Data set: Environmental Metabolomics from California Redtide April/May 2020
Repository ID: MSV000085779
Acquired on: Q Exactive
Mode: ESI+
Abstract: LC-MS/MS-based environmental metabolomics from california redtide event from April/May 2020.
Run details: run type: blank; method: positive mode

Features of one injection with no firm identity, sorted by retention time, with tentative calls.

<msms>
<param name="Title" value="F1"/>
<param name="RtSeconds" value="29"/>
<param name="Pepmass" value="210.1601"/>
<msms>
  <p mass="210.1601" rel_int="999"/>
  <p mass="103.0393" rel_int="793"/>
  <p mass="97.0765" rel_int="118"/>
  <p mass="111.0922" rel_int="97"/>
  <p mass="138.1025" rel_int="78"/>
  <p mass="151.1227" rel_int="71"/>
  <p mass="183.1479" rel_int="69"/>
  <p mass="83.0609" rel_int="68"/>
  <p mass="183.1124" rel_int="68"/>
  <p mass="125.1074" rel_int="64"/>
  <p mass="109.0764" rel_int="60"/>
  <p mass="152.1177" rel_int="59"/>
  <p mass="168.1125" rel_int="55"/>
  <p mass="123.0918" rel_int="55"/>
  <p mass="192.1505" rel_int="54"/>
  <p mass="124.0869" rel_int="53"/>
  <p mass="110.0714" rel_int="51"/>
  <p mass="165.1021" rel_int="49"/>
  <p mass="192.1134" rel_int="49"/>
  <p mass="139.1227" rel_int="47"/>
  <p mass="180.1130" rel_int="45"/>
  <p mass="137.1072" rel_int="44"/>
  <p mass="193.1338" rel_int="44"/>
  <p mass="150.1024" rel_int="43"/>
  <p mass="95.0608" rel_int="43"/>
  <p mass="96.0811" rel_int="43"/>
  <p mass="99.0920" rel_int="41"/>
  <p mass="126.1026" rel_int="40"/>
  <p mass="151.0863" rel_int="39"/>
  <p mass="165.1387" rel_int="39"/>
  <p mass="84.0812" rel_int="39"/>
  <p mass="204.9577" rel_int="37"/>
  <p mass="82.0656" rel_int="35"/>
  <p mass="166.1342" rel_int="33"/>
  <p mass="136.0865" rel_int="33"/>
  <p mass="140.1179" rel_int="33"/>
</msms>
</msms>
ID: Ion formula C11H20N3O+; adduct and structure open. This ion alone may not settle the call.

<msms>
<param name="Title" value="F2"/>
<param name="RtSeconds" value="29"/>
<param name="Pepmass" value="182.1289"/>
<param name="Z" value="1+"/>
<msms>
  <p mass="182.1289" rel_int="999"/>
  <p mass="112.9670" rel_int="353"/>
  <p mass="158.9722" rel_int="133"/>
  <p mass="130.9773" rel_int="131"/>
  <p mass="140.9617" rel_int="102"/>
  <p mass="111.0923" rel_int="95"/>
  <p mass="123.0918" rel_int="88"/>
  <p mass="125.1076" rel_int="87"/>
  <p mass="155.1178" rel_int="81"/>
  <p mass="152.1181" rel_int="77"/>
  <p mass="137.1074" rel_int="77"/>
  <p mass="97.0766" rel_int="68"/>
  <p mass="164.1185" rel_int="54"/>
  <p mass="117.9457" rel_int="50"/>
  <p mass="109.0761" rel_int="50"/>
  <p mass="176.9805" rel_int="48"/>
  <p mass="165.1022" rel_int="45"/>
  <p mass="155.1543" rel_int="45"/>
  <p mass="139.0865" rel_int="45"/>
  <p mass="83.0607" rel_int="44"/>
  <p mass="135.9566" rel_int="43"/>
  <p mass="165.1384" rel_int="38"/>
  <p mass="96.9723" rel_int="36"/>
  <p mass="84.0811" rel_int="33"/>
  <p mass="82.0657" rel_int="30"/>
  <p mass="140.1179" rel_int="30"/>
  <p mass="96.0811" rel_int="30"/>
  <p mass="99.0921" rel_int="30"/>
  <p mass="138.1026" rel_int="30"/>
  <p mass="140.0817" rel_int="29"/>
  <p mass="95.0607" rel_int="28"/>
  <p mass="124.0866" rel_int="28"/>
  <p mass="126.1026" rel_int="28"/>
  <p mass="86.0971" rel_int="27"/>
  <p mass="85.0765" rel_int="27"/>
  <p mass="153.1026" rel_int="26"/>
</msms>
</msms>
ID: Ion formula C9H16N3O+; adduct and structure open. This scan alone may not settle the call.

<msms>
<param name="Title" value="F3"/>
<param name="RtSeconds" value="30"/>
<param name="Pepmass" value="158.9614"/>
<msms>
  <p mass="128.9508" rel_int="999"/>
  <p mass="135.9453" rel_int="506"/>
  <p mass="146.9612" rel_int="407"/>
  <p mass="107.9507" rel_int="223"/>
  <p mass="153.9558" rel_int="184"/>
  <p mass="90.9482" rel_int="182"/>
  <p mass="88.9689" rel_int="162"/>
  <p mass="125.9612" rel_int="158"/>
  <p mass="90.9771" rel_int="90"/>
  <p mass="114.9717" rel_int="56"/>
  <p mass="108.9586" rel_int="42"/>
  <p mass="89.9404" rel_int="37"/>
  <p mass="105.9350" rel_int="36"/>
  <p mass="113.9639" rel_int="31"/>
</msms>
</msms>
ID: Likely inorganic or metal-containing ion. Estimated probability 0.80.
